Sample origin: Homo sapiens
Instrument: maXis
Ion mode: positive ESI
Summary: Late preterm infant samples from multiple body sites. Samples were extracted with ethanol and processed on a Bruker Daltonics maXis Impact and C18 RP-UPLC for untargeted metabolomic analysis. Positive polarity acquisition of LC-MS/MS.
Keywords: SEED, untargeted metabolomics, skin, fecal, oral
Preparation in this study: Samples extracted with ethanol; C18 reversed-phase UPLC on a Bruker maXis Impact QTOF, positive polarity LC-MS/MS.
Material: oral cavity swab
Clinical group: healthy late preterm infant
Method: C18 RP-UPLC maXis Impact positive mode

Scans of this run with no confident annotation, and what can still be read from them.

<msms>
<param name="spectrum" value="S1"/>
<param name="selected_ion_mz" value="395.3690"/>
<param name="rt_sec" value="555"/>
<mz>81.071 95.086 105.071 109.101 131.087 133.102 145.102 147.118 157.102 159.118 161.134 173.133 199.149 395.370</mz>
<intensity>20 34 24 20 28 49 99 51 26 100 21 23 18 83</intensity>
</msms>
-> Tentative composition C29H47+. Class: Steroids and steroid derivatives.
Possible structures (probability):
- Ikshusterol, CCC(CCC(C)C1CCC2C3C(O)C=C4CC(O)CCC4(C)C3CCC12C)C(C)C as [M+H-2H2O]+ 0.19
- Stigmast-4-ene-3,6-diol, CCC(CCC(C)C1CCC2C3CC(O)C4=CC(O)CCC4(C)C3CCC12C)C(C)C as [M+H-2H2O]+ 0.04
- CCC(CCC(C)C1CCC2C3C=CC4=CC=CCC4(C)C3CCC12C)C(C)C as [M+H]+ 0.04
- not listed 0.73
Peak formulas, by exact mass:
- 81.071 = C6H9+
- 95.086 = C7H11+
- 105.071 = C8H9+
- 109.101 = C8H13+
- 131.087 = C10H11+
- 133.102 = C10H13+
- 145.102 = C11H13+
- 147.118 = C11H15+
- 157.102 = C12H13+
- 159.118 = C12H15+
- 161.134 = C12H17+
- 173.133 = C13H17+
- 199.149 = C15H19+
- 395.370 = C29H47+ (precursor)

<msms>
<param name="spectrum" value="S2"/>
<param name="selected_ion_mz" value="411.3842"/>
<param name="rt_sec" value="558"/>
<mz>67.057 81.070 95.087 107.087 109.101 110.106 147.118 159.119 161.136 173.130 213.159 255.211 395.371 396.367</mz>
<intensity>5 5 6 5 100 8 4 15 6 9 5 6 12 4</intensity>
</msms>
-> Ion C26H51O3+, likely [M+H]+ of C26H50O3; structure open. This scan alone may not settle the call.
Peak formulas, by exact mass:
- 81.070 = C6H9+
- 95.087 = C7H11+
- 107.087 = C8H11+
- 109.101 = C8H13+
- 147.118 = C11H15+
- 159.119 = C12H15+

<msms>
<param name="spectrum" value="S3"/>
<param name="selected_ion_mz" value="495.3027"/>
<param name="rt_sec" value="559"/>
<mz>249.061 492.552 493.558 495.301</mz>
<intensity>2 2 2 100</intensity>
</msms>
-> Composition C29H45NaO3P+; not identified further. Another ion of the same compound would help confirm this.

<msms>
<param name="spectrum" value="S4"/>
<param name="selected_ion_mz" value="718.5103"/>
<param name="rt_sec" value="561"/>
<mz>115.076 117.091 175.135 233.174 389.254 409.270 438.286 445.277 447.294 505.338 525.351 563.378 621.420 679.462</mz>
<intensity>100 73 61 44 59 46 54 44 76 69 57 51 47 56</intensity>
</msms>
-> Formula candidates: C38H72NO11+ (score 0.13, explains 96%). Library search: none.

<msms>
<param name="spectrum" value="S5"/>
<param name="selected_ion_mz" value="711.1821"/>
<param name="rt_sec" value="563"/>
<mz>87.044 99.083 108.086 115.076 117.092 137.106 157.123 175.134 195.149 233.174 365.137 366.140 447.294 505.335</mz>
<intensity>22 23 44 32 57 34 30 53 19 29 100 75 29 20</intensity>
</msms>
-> By mass alone: 87.044 C4H7O2+. Formula: undetermined. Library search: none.

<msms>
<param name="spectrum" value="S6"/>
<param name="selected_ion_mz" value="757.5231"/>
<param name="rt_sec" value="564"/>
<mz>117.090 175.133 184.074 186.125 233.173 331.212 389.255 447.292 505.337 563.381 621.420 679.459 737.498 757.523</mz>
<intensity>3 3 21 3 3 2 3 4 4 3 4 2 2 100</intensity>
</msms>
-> Tentative composition C42H75N2NaO6P+. Another ion of the same compound would help confirm this.
Peak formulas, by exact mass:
- 117.090 = C6H13O2+
- 175.133 = C9H19O3+
- 186.125 = C11H17NNa+
- 757.523 = C42H75N2NaO6P+ (precursor)

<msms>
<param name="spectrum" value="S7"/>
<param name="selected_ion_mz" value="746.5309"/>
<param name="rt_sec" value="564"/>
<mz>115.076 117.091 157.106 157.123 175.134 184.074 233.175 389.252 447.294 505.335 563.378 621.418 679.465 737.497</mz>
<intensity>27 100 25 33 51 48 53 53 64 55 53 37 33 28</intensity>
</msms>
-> Formula: undetermined. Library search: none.

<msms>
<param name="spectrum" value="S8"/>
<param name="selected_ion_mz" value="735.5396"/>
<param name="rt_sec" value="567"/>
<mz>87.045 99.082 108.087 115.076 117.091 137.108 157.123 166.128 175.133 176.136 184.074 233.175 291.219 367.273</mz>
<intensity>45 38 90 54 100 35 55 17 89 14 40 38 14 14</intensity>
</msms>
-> Tentative composition C42H76N2O6P+. This scan alone may not settle the call.
Peak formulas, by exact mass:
- 87.045 = C4H7O2+
- 99.082 = C6H11O+
- 115.076 = C6H11O2+
- 117.091 = C6H13O2+
- 157.123 = C9H17O2+
- 175.133 = C9H19O3+

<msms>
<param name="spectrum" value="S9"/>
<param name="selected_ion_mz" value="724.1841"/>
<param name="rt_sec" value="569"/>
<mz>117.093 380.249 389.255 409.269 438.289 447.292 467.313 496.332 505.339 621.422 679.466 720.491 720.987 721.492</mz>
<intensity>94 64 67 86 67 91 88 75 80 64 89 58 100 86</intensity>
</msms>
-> By mass alone: 117.093 C6H13O2+. Formula: undetermined. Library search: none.

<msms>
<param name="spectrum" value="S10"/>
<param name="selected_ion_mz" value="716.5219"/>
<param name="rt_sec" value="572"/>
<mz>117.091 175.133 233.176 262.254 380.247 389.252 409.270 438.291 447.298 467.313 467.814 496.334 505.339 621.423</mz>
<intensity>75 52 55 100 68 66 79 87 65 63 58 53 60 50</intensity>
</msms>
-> Tentatively the lipid PE 34:2 (C39H74NO8P, [M+H]+). This scan alone may not settle the call.
Peak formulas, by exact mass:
- 117.091 = C6H13O2+
- 175.133 = C9H19O3+
- 233.176 = C12H25O4+
- 262.254 = C18H32N+
- 409.270 = C20H42O6P+
- 467.313 = C23H48O7P+
- 621.423 = C36H62O6P+ (loss of C3H13NO2)

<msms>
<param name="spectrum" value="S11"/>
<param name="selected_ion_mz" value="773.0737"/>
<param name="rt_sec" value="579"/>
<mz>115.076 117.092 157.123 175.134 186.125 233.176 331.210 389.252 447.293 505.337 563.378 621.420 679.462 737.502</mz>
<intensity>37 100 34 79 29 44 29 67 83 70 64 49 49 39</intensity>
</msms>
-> Formula: undetermined. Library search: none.

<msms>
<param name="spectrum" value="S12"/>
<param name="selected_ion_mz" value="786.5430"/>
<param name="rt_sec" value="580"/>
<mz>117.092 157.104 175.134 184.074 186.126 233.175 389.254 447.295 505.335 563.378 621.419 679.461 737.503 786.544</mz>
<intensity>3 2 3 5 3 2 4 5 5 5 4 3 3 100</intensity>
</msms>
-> Tentative composition C44H78NNaO7P+. Another ion of the same compound would help confirm this.

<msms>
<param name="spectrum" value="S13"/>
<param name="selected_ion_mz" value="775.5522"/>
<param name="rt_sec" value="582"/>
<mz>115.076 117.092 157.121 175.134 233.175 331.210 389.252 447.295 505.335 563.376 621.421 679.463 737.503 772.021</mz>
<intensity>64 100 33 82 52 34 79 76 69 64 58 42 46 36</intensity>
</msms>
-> Formula: undetermined. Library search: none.

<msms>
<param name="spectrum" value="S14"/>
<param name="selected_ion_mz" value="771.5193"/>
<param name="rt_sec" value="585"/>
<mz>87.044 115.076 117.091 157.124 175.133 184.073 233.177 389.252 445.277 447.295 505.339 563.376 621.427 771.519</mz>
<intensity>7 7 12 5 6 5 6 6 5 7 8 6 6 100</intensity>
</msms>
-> By mass alone: 87.044 C4H7O2+. Formula: undetermined. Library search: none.

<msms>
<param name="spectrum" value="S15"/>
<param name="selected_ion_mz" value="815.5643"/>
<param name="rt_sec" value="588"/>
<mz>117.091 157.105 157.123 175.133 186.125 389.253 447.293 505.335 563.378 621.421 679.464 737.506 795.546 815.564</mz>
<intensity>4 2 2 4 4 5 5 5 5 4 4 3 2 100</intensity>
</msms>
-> Tentative composition C46H81NaO8P+. Another ion of the same compound would help confirm this.
Peak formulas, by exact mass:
- 117.091 = C6H13O2+
- 157.123 = C9H17O2+
- 175.133 = C9H19O3+
- 737.506 = C40H75NaO8P+ (loss of C6H6)
- 815.564 = C46H81NaO8P+ (precursor)
